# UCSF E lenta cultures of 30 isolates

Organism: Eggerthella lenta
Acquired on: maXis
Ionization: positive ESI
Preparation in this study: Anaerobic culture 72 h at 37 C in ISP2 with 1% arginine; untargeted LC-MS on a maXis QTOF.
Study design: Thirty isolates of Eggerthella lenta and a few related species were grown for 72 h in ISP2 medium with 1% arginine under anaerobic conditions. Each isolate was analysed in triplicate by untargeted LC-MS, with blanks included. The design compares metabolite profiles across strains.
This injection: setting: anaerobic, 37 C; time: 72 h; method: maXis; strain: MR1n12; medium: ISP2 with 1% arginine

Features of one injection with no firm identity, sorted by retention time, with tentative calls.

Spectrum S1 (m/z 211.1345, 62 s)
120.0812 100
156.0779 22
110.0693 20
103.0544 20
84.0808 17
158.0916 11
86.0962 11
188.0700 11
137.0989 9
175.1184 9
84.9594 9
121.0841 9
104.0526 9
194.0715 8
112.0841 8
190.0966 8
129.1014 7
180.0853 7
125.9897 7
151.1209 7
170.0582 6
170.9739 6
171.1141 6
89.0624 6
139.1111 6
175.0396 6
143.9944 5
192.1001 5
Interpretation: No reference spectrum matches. Formula: undetermined.

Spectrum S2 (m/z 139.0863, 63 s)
139.0864 100 precursor
121.0763 26 C7H9N2+ (loss of H2O)
109.0753 14 C6H9N2+ (loss of CH2O)
122.0785 5
110.0799 2
108.0680 2
96.0663 2
93.0424 2
123.0784 1
94.0635 1
116.9670 1
121.1059 1
Interpretation: Ion C7H11N2O+, likely [M+H]+ of C7H10N2O; structure open. A better scan would help confirm this.
Structure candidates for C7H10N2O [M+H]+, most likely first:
  (5-ethenyl-1-methylimidazol-2-yl)methanol, C=Cc1cnc(CO)n1C: 0.12
  CCc1cncc(CO)n1 (in silico): 0.05
  (5-cyclopropyl-1H-imidazol-2-yl)methanol, OCc1ncc(C2CC2)[nH]1: 0.03
  other: 0.80

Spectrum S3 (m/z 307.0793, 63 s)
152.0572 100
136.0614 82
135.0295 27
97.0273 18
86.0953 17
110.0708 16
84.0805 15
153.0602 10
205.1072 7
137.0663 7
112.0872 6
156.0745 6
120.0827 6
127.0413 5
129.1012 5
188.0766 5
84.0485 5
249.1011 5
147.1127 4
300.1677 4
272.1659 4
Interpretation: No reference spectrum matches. Tentative formulas, best first: C11H11N6O5+ (65% of fragment height). Low-mass fragments fit 110.0708 C5H8N3+, 84.0805 C5H10N+. Possible markers: 110.0708 (histidine immonium), 84.0805 (lysine or pipecolate immonium).

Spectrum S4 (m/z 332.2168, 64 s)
86.0961 100 C5H12N+
185.1651 73 C10H21N2O+
84.0803 47 C5H10N+
272.1731 46
213.1618 37
215.1386 27 C10H19N2O3+
129.1032 22 C6H13N2O+
115.0848 20
199.1825 19
120.0645 17
244.1249 17
175.1186 16
112.0849 16
143.1162 16
223.0647 16
314.2095 15 C15H28N3O4+ (loss of H2O)
201.1261 14 C12H15N3+•
130.0888 14
219.1308 14
187.1444 14 C9H19N2O2+
110.0722 13 C5H8N3+
209.0974 13
181.1333 12 C10H17N2O+
188.0683 12
263.1651 12
273.1711 12 C14H25O5+ (loss of CH5N3)
233.1445 11
298.1815 11
Interpretation: Ion C15H30N3O5+, likely [M+H]+ of C15H29N3O5; structure open. A better scan would help confirm this.
Structure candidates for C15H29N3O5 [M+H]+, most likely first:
  Ile-Val-Thr, CCC(C)C(N)C(=O)NC(C(=O)NC(C(=O)O)C(C)O)C(C)C: 0.21
  Leu-Val-Thr, CC(C)CC(N)C(=O)NC(C(=O)NC(C(=O)O)C(C)O)C(C)C: 0.17
  other: 0.62

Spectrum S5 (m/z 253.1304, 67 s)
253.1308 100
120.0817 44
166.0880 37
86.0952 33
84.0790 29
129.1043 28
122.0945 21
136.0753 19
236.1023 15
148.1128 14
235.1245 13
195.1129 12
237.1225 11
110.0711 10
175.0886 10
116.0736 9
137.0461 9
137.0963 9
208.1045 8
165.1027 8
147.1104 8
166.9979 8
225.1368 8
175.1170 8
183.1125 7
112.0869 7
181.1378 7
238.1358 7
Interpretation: Ion formula probably C11H17N4O3+. A better scan would help confirm this.

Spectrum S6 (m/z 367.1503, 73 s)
229.0963 100 C13H13N2O2+
349.1409 97 C17H21N2O6+ (loss of H2O)
276.1238 62 C15H18NO4+ (loss of C2H5NO3)
188.0705 60 C11H10NO2+
118.0652 50 C8H8N+
84.0799 47 C5H10N+
146.0587 42
130.0643 39
144.0811 37 C10H10N+
332.1132 32 C17H18NO6+ (loss of H2O + NH3)
156.0807 27 C11H10N+
205.0979 27 C11H13N2O2+
350.1412 21
143.0726 19 C10H9N+•
331.1254 18
120.0811 17 C8H10N+
314.1057 17
110.0705 17
258.1121 16 C15H16NO3+
283.1076 16 C16H15N2O3+ (loss of CH8O4)
251.1488 15
217.0941 15
157.0911 14
145.0797 14
84.0445 13 C4H6NO+
182.0616 13
86.0950 13
195.0907 13
Interpretation: Tentatively 1-beta-D-Glucopyranosyl-L-tryptophan, NC(Cc1cn(C2OC(CO)C(O)C(O)C2O)c2ccccc12)C(=O)O or a related isomer (C17H22N2O7, [M+H]+).
Structure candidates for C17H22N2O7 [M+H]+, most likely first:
  1-beta-D-Glucopyranosyl-L-tryptophan, NC(Cc1cn(C2OC(CO)C(O)C(O)C2O)c2ccccc12)C(=O)O: 0.43
  other: 0.57

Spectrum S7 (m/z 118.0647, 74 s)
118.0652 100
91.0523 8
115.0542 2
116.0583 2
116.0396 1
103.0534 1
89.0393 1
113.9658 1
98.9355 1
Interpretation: Composition C8H8N+; not identified further. A better scan would help confirm this.

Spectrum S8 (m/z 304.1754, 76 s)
84.0807 100 C5H10N+
110.0715 46 C5H8N3+
129.1023 43 C6H13N2O+
304.1752 26 precursor
120.0797 23
86.0958 21 C5H12N+
136.0638 20 C7H8N2O+•
159.0897 20
188.0715 19 C11H10NO2+
270.1751 18
302.1845 18
185.1629 18
84.0447 17 C4H6NO+
195.0872 17 C8H11N4O2+
144.0759 17
98.0591 16
132.0836 14
130.0628 13
178.0610 13 C8H8N3O2+
263.1477 13
197.1651 12
169.0922 11
101.1077 10 C5H13N2+
173.1079 10 C11H13N2+
126.0903 10
122.0656 10
115.0857 10
289.1476 9
Interpretation: Tentatively N=C(N)NCCCC1NC(=O)C(Cc2ccccc2)NC1=O or a related isomer (C15H21N5O2, [M+H]+). A better scan would help confirm this.
Structure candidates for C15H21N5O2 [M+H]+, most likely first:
  N=C(N)NCCCC1NC(=O)C(Cc2ccccc2)NC1=O: 0.53
  other: 0.47

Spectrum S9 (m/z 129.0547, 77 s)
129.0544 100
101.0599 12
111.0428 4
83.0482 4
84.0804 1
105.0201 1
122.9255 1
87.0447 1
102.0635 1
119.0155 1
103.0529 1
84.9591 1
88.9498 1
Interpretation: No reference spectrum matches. Formula: undetermined. Mass differences fit CO to 101.0599, CH2O2 to 83.0482. Low-mass fragments fit 87.0447 C4H7O2+.

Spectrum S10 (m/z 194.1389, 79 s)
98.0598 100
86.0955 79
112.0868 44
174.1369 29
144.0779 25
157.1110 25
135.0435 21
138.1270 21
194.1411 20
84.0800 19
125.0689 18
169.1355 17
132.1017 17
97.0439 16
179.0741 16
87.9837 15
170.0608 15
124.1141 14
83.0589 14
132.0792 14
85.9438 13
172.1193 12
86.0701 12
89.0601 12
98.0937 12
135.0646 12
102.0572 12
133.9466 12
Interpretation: Ion formula probably C8H20NO4+. A better scan would help confirm this.

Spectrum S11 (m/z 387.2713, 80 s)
387.2711 100 precursor
188.0714 68 C11H10NO2+
205.0965 34
146.0610 33 C9H8NO+
144.0812 15 C10H10N+
112.0858 12
118.0653 12 C8H8N+
130.0632 11
129.1042 11
211.1511 11
223.0600 10
170.0590 10 C9H6N4+•
215.1358 10
138.0918 10 C8H12NO+
385.2574 9
225.1698 9
116.0682 9
147.1113 9
385.7015 8
110.0733 8
370.2468 8 C17H32N5O4+ (loss of NH3)
159.0918 8 C10H11N2+
143.0733 7 C10H9N+•
382.1936 7
213.1651 7
225.0408 7
86.0962 7 C5H12N+
84.0801 6 C5H10N+
Interpretation: Ion C17H35N6O4+, likely [M+H]+ of C17H34N6O4; structure open. Class: Polypeptides.

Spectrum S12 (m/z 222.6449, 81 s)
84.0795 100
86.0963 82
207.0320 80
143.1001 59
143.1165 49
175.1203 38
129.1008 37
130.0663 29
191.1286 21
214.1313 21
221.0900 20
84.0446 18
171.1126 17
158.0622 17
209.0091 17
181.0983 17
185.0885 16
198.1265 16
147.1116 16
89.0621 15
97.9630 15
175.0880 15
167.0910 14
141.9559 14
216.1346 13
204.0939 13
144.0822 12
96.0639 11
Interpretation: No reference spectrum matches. Formula: undetermined.

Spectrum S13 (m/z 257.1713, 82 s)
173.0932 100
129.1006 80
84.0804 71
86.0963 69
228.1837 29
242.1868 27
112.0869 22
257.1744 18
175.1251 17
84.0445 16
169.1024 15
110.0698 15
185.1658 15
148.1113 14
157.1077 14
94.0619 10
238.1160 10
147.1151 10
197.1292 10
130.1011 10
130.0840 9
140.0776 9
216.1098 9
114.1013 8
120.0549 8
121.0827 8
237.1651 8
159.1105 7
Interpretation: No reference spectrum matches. Formula: undetermined. Low-mass fragments fit 112.0869 C5H10N3+.

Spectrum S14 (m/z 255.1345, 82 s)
175.1239 100 C11H15N2+ (loss of CH4O4)
84.0800 99 C5H10N+
129.1022 67 C6H13N2O+
148.1116 66 C10H14N+
173.0918 46 C7H13N2O3+ (loss of C5H6O)
86.0969 36 C5H12N+
120.0814 29 C8H10N+
237.1242 28 C12H17N2O3+ (loss of H2O)
94.0667 26
242.1845 21
110.0708 20
228.1779 20
255.1312 20
136.0759 18 C8H10NO+
134.0936 16
185.1658 12
191.1166 12
219.1207 11
195.1124 11 C10H15N2O2+ (loss of C2H4O2)
176.1198 10
164.1041 10
97.0748 9
130.1015 9
246.1852 9
76.0386 9 C2H6NO2+
250.1241 8
162.0864 8
169.1336 8 C9H17N2O+ (loss of C3H2O3)
Interpretation: Ion formula probably C12H19N2O4+.

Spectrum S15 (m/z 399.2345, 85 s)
399.2383 100 precursor
188.0715 92 C11H10NO2+
205.0977 47 C11H13N2O2+
146.0593 38
86.0956 25 C5H12N+
118.0647 18 C8H8N+
217.1177 18 C9H17N2O4+
197.1273 16 C8H15N5O+•
110.0707 15 C5H8N3+
189.0765 14
116.0699 13
230.1112 12 C7H14N6O3+•
132.0784 11
170.0602 10 C11H8NO+
175.1212 10
130.0680 8
206.1067 8
144.0835 8
84.0465 7
147.0608 7
115.0538 7 C9H7+
141.1019 7 C7H13N2O+
142.0645 7 C10H8N+
282.1531 6
133.0890 6
115.0865 6 C5H11N2O+
251.1520 6
158.0878 6
Interpretation: Tentatively Pyroglutamylisoleucylarginine, CCC(C)C(NC(=O)C1CCC(=O)N1)C(=O)NC(CCCN=C(N)N)C(=O)O or a related isomer (C17H30N6O5, [M+H]+).

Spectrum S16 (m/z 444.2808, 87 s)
444.2817 100 precursor
229.1532 83
188.0707 83 C11H10NO2+
205.0989 67
442.2721 51
442.2481 43
84.0801 35 C5H10N+
118.0658 32 C8H8N+
110.0701 20
86.0969 18 C5H12N+
146.0598 18 C9H8NO+
129.0993 17
329.1765 13
199.1818 13 C11H23N2O+
151.0842 13
220.0954 13
157.0976 12 C7H13N2O2+
141.1002 12
245.1112 12 C8H15N5O4+•
316.1932 11
244.1281 11 C10H18N3O4+
217.1160 11
143.0723 11 C10H9N+•
426.2703 11 C20H36N5O5+ (loss of H2O)
185.0916 10 C8H13N2O3+
101.1065 10 C5H13N2+
170.0570 9 C6H8N3O3+
238.1162 9
Interpretation: Ion C20H38N5O6+, likely [M+H]+ of C20H37N5O6; structure open. A better scan would help confirm this.

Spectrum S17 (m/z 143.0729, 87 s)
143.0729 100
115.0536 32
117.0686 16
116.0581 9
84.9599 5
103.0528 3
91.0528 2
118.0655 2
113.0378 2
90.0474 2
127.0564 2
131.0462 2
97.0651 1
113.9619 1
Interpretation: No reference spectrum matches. Formula: undetermined. Low-mass fragments fit 115.0536 C9H7+.

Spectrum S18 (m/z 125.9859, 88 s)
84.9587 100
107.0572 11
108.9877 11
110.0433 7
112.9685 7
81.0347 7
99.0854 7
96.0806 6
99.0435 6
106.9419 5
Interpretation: Probably not a sample metabolite as such: calcium adduct ion, CaC3H4NO2+. A better scan would help confirm this.

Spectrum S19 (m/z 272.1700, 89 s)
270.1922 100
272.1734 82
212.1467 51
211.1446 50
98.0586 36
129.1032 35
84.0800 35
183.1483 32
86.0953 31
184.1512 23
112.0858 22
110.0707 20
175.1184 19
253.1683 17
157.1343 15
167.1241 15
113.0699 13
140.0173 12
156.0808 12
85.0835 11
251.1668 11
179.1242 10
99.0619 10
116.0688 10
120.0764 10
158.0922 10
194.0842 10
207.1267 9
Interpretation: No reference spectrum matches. Formula: undetermined. Low-mass fragments fit 158.0922 C6H12N3O2+, 129.1032 C6H13N2O+, 110.0707 C5H8N3+. Possible markers: 110.0707 (histidine immonium).
